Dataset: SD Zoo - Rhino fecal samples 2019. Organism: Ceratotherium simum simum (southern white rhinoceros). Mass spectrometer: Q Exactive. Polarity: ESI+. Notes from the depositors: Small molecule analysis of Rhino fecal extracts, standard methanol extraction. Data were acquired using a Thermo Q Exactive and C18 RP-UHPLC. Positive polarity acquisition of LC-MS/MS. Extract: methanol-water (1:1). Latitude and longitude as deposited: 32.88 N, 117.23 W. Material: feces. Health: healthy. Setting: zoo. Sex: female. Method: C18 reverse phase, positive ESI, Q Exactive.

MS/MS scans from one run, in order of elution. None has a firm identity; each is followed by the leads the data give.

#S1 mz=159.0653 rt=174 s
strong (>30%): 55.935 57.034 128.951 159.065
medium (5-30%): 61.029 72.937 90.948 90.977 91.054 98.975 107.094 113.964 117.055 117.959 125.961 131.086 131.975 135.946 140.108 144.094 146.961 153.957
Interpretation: Ion formula probably C7H11O4+. Possibly formed in the source.

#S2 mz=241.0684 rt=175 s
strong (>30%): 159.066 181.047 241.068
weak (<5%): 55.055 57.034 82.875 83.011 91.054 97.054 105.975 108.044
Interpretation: Likely triacetin, CC(=O)OCC(COC(C)=O)OC(C)=O (C9H14O6, [M+Na]+). Likely class: Glycerolipids. (p = 0.90).
Peaks: 241.068 = C9H14NaO6+ (precursor); 181.047 = C7H10NaO4+ loss of C2H4O2; 159.066 = C7H11O4+ loss of C2H3NaO2; 83.011 = C2H4NaO2+; 57.034 = C3H5O+
Candidates for C9H14O6 [M+Na]+, with the chance of each: triacetin, CC(=O)OCC(COC(C)=O)OC(C)=O, p=0.90; not listed, p=0.10

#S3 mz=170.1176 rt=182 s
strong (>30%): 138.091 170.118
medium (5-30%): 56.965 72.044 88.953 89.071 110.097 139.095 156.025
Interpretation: Ion C9H16NO2+, likely [M+H]+ of C9H15NO2; structure open. (p = 0.85).
Peaks: 170.118 = C9H16NO2+ (precursor); 138.091 = C8H12NO+ loss of CH4O; 110.097 = C7H12N+ loss of C2H4O2; 72.044 = C3H6NO+ loss of C6H10O
Candidates for C9H15NO2 [M+H]+, with the chance of each: methyl (2Z)-2-(4,4-dimethylpyrrolidin-2-ylidene)acetate, COC(=O)C=C1CC(C)(C)CN1, p=0.13; not listed, p=0.87

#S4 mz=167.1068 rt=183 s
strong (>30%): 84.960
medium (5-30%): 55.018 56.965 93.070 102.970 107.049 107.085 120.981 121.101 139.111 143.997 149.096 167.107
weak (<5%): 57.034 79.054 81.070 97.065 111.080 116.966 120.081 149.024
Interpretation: Ion formula C10H15O2+; adduct and structure open. Much of the strong signal is not assigned to this ion.

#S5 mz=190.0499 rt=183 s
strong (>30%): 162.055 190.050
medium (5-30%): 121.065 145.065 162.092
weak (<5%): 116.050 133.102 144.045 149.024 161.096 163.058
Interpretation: [M+H]+ of C10H7NO3; best candidate, uncertain: Kynurenic acid, O=C(O)c1cc(=O)c2ccccc2[nH]1. Likely class: Quinolines and derivatives. (p = 0.53).
Peaks: 190.050 = C10H8NO3+ (precursor); 162.055 = C9H8NO2+ loss of CO
Candidates for C10H7NO3 [M+H]+, with the chance of each: Kynurenic acid, O=C(O)c1cc(=O)c2ccccc2[nH]1, p=0.53; 8-hydroxy-2-quinolinecarboxylic acid, O=C(O)c1ccc2cccc(O)c2n1, p=0.07; not listed, p=0.40

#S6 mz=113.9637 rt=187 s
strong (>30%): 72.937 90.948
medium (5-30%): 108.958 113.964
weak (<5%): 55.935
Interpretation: Probably not a sample metabolite as such: iron adduct ion, FeC2H4NO+. (p = 0.97)

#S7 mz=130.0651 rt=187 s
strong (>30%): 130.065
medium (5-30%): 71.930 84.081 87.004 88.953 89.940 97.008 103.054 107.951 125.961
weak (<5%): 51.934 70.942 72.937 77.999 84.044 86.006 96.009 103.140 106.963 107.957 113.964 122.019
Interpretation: Ion formula probably C9H8N+.

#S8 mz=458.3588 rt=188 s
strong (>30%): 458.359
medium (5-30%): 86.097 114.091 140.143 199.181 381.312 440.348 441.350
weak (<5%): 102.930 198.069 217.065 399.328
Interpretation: Ion formula probably C24H48N3O5+. (p = 0.51).
Peaks: 458.359 = C24H48N3O5+ (precursor); 440.348 = C24H46N3O4+ loss of H2O; 381.312 = C22H41N2O3+ loss of C2H7NO2; 199.181 = C11H23N2O+; 140.143 = C9H18N+; 114.091 = C6H12NO+; 86.097 = C5H12N+
